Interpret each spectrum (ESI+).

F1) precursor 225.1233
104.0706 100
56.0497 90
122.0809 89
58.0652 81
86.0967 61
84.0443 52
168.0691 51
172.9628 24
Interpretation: By mass alone: 104.0706 C4H10NO2+, 86.0967 C5H12N+, 84.0443 C4H6NO+, 58.0652 C3H8N+, 56.0497 C3H6N+. Often a marker: 86.0967 (leucine or isoleucine immonium), 84.0443 (glutamate or glutamine fragment); isomers are possible. Formula: undetermined. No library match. The spectrum may be mixed. Elutes at 16.0 min. Collision energy 50.

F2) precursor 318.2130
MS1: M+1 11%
84.0806 100 C5H10N+
129.1026 23 C6H13N2O+ loss of C7H15N3O3
272.2635 9
95.0945 9
Interpretation: Tentative composition C13H28N5O4+. Another ion of the same compound would help confirm this. Elutes at 13.9 min. Collision energy 50.

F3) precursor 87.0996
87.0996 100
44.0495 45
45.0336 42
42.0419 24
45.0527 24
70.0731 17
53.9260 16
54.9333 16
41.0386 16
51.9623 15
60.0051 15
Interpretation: Ion formula C5H12N+; adduct and structure open. What was isolated is the M+1 isotope of that ion. Elutes at 16.2 min. Collision energy 50.

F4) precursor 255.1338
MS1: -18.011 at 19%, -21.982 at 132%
84.0806 100 C5H10N+ loss of C7H9NO4
126.0552 48 C6H8NO2+ loss of C6H11NO2
86.0969 23 C5H12N+ loss of C7H7NO4
130.0872 19
70.0653 17 C4H8N+ loss of C8H11NO4
110.0702 16
89.1027 12
225.0192 12
91.0045 11
Interpretation: Ion C12H19N2O4+, likely [M+H]+ of C12H18N2O4; structure open. Elutes at 14.3 min. Collision energy 50.
Candidates for C12H18N2O4 [M+H]+, with the chance of each: Pyridosine, Cc1cc(=O)c(O)cn1CCCCC(N)C(=O)O: 8%; Furosine, NC(CCCCNCC(=O)c1ccco1)C(=O)O: 6%; other: 86%

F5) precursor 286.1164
110.0712 100 C5H8N3+ loss of C5H13KO4
111.0751 73
83.0604 15 C4H7N2+
93.0447 11 C5H5N2+ loss of C5H16KNO4
84.0639 6
94.0482 5
156.0769 3
222.1054 2
70.0651 2
240.1168 2
157.0796 2
56.0495 2
84.0810 2
177.0845 1
Interpretation: Tentatively Thr-Lys, CC(O)C(N)C(=O)NC(CCCCN)C(=O)O or a related isomer (C10H21N3O4, [M+K]+). Another ion of the same compound would help confirm this. The spectrum may be mixed. Elutes at 13.5 min. Collision energy 50.

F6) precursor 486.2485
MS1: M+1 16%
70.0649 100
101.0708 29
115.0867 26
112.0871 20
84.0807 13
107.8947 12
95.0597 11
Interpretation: By mass alone: 115.0867 C5H11N2O+, 112.0871 C5H10N3+, 101.0708 C4H9N2O+, 84.0807 C5H10N+, 70.0649 C4H8N+. Often a marker: 70.0649 (proline immonium); isomers are possible. Formula: undetermined. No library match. Elutes at 14.1 min. Collision energy 50.

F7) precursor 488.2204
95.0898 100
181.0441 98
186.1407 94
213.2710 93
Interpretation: Tentative composition C26H27FN7O2+. A better scan would help confirm this. Some main peaks are unassigned, so the spectrum may be mixed. Elutes at 16.0 min. Collision energy 50.

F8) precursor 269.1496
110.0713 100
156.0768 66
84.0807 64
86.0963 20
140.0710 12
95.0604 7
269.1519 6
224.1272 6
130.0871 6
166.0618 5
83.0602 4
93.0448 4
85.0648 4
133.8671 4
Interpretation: Tentative composition C13H21N2O4+. The spectrum may be mixed. Elutes at 14.6 min. Collision energy 50.

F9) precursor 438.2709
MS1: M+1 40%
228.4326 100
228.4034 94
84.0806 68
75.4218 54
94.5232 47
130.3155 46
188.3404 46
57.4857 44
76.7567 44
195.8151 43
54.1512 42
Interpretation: Ion formula C21H36N5O5+; adduct and structure open. A better scan would help confirm this. Some main peaks are unassigned, so the spectrum may be mixed. Elutes at 16.7 min. Collision energy 50.

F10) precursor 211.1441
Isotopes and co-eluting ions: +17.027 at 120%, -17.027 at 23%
98.0600 100 C5H8NO+ loss of C6H11NO
70.0651 84 C4H8N+ loss of C7H11NO2
72.0808 46 C4H10N+ loss of C7H9NO2
211.1442 28 C11H19N2O2+ (precursor)
109.1378 16
54.9715 15
Interpretation: Ion C11H19N2O2+, likely [M+H]+ of C11H18N2O2; structure open. Class: Carboxylic acids and derivatives. Elutes at 13.7 min. Collision energy 50.
Candidates for C11H18N2O2 [M+H]+, with the chance of each: Cyclo(proline-leucine), CC(C)CC1NC(=O)C2CCCN2C1=O: 34%; other: 66%

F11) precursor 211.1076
70.0653 100 C4H8N+ loss of C6H7NO3
98.0599 99 C5H8NO+ loss of C5H7NO2
72.0808 45 C4H10N+ loss of C6H5NO3
121.9716 19
106.9479 18
Interpretation: Ion C10H15N2O3+, likely [M+H]+ of C10H14N2O3; structure open. The spectrum may be mixed. Elutes at 16.8 min. Collision energy 50.
Candidates for C10H14N2O3 [M+H]+, with the chance of each: Cyclic-Pro-hyp, O=C1C2CC(O)CN2C(=O)C2CCCN12: 15%; other: 85%

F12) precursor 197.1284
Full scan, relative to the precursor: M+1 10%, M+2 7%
70.0652 100 C4H8N+ loss of C6H9NO2
98.0600 64 C5H8NO+ loss of C5H9NO
68.6948 26
169.1349 25
50.5913 23
177.4041 21
Interpretation: Ion C10H17N2O2+, likely [M+H]+ of C10H16N2O2; structure open. Elutes at 17.7 min. Collision energy 50.

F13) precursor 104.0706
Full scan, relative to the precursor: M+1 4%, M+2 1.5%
60.0443 100 C2H6NO+ loss of C2H4O
76.2732 17
40.4345 16
Interpretation: Ion C4H10NO2+, likely [M+H]+ of C4H9NO2; structure open. A better scan would help confirm this. Elutes at 15.0 min. Collision energy 50.

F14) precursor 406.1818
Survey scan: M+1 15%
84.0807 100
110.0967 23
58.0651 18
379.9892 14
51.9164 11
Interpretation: Tentative formulas, best first: C16H28N3O9+, score 0.86. The first would be C16H27N3O9 as [M+H]+. If C16H28N3O9+: main product ions: 110.0967 C7H12N+, 84.0807 C5H10N+, 58.0651 C3H8N+. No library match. Elutes at 14.4 min. Collision energy 50.

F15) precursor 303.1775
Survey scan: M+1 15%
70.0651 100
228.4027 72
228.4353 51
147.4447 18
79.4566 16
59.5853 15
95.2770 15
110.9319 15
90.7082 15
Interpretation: Ion formula C11H23N6O4+; adduct and structure open. A better scan would help confirm this. Some main peaks are unassigned, so the spectrum may be mixed. Elutes at 14.9 min. Collision energy 50.

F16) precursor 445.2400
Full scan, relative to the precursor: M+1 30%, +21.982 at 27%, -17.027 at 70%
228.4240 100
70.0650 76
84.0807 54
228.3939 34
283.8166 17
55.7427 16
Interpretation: Ion formula C18H33N6O7+; adduct and structure open. A better scan would help confirm this. Some main peaks are unassigned, so the spectrum may be mixed. Elutes at 13.5 min. Collision energy 50.

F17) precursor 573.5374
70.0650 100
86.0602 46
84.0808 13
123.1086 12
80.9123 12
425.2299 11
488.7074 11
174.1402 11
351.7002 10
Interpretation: By mass alone: 86.0602 C4H8NO+, 84.0808 C5H10N+, 70.0650 C4H8N+. Often a marker: 70.0650 (proline immonium); isomers are possible. Formula: undetermined. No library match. The spectrum may be mixed. Elutes at 16.1 min. Collision energy 50.

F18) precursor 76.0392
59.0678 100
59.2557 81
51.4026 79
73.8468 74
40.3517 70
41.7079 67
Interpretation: Tentative composition C2H6NO2+. A better scan would help confirm this. Some main peaks are unassigned, so the spectrum may be mixed. Elutes at 15.2 min. Collision energy 50.

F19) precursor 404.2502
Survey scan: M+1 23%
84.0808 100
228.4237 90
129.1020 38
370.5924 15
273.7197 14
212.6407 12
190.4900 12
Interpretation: Ion formula C17H34N5O6+; adduct and structure open. A better scan would help confirm this. Some main peaks are unassigned, so the spectrum may be mixed. Elutes at 16.5 min. Collision energy 50.

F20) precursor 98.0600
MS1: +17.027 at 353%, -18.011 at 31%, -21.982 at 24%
70.0650 100 C4H8N+ loss of CO
98.0600 79 C5H8NO+ (precursor)
45.6424 22
66.5227 21
70.8402 21
61.8396 20
Interpretation: Ion formula C5H8NO+; adduct and structure open. A better scan would help confirm this. Elutes at 16.5 min. Collision energy 50.
Candidates for C5H9NO2 [M+H-H2O]+, with the chance of each: Proline, O=C(O)C1CCCN1: 14%; 4-iminopentanoic acid, CC(=N)CCC(=O)O: 3%; other: 83%

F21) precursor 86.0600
44.0494 100 C2H6N+ loss of C2H2O
69.0698 33
43.0542 31 C3H7+ loss of HNCO
41.0385 30 C3H5+ loss of CH3NO
86.0597 9 C4H8NO+ (precursor)
57.0572 7
69.0334 5 C4H5O+ loss of NH3
42.0338 4 C2H4N+ loss of C2H4O
58.0651 4
Interpretation: Ion C4H8NO+, likely [M+H]+ of C4H7NO; structure open. The spectrum may be mixed. Elutes at 16.2 min. Collision energy 50.
Candidates for C4H7NO [M+H]+, with the chance of each: pyrrolidin-3-one, O=C1CCNC1: 10%; 2-methylazetidin-3-one, CC1NCC1=O: 3%; other: 87%

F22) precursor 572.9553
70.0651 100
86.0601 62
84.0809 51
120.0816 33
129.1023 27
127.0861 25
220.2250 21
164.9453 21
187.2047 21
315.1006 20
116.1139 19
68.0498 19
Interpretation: By mass alone: 129.1023 C6H13N2O+, 127.0861 C6H11N2O+, 86.0601 C4H8NO+, 84.0809 C5H10N+, 70.0651 C4H8N+, 68.0498 C4H6N+. Often a marker: 84.0809 (lysine or pipecolate immonium), 70.0651 (proline immonium); isomers are possible. Formula: undetermined. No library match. The spectrum may be mixed. Elutes at 16.0 min. Collision energy 50.

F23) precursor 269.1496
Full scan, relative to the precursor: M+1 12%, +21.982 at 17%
84.0807 100 C5H10N+ loss of C8H11NO4
110.0711 67
156.0768 23
86.0964 15 C5H12N+ loss of C8H9NO4
130.0867 15 C6H12NO2+ loss of C7H9NO2
224.1274 14 C12H18NO3+ loss of CH3NO
269.1530 10
140.0709 10 C7H10NO2+ loss of C6H11NO2
67.0542 7 C5H7+
Interpretation: Tentative composition C13H21N2O4+. Class: Carboxylic acids and derivatives. Elutes at 14.2 min. Collision energy 50.

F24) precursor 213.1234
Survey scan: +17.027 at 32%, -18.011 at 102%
70.0651 100 C4H8N+ loss of C6H9NO3
139.1228 85 C8H15N2+ loss of C2H2O3
68.0494 57 C4H6N+ loss of C6H11NO3
119.9962 43
Interpretation: Tentative composition C10H17N2O3+. Elutes at 15.0 min. Collision energy 50.

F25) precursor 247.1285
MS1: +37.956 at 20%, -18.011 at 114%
70.0651 100 C4H8N+ loss of C6H11NO5
72.0807 83 C4H10N+ loss of C6H9NO5
84.0805 51 C5H10N+ loss of C5H9NO5
85.0841 28
142.0866 20 C7H12NO2+ loss of C3H7NO3
110.0715 18
158.0610 14
77.0278 11
156.0777 11
57.9622 11
74.0239 10 C2H4NO2+ loss of C8H15NO3
143.8527 10
Interpretation: Ion C10H19N2O5+, likely [M+H]+ of C10H18N2O5; structure open. Class: Carboxylic acids and derivatives. Elutes at 13.5 min. Collision energy 50.

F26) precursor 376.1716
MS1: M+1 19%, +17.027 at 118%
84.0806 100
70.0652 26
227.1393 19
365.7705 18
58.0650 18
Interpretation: By mass alone: 84.0806 C5H10N+, 70.0652 C4H8N+, 58.0650 C3H8N+. Often a marker: 84.0806 (lysine or pipecolate immonium), 70.0652 (proline immonium); isomers are possible. Tentative formulas, best first: C15H26N3O8+, score 0.13. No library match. Elutes at 14.2 min. Collision energy 50.

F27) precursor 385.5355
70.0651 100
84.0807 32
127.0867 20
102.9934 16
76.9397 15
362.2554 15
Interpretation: By mass alone: 127.0867 C6H11N2O+, 84.0807 C5H10N+, 70.0651 C4H8N+. Often a marker: 84.0807 (lysine or pipecolate immonium), 70.0651 (proline immonium); isomers are possible. Formula: undetermined. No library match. Elutes at 16.8 min. Collision energy 50.

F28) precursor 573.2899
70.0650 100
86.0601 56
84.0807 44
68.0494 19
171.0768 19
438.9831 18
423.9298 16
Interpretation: By mass alone: 171.0768 C7H11N2O3+, 86.0601 C4H8NO+, 84.0807 C5H10N+, 70.0650 C4H8N+, 68.0494 C4H6N+. Often a marker: 84.0807 (lysine or pipecolate immonium), 70.0650 (proline immonium); isomers are possible. Formula: undetermined. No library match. The spectrum may be mixed. Elutes at 16.1 min. Collision energy 50.

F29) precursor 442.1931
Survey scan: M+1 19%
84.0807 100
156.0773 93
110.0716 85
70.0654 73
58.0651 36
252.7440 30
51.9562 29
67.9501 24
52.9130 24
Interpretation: By mass alone: 110.0716 C5H8N3+, 84.0807 C5H10N+, 70.0654 C4H8N+, 58.0651 C3H8N+. Often a marker: 110.0716 (histidine immonium), 84.0807 (lysine or pipecolate immonium), 70.0654 (proline immonium); isomers are possible. Formula: undetermined. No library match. Elutes at 15.9 min. Collision energy 50.

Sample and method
Sample origin: Escherichia coli
MS platform: Thermo Orbitrap Exploris 240
Dose: 4x MIC
Material: culture supernatant
Strain: clinical isolate
Time: 4 h
Title: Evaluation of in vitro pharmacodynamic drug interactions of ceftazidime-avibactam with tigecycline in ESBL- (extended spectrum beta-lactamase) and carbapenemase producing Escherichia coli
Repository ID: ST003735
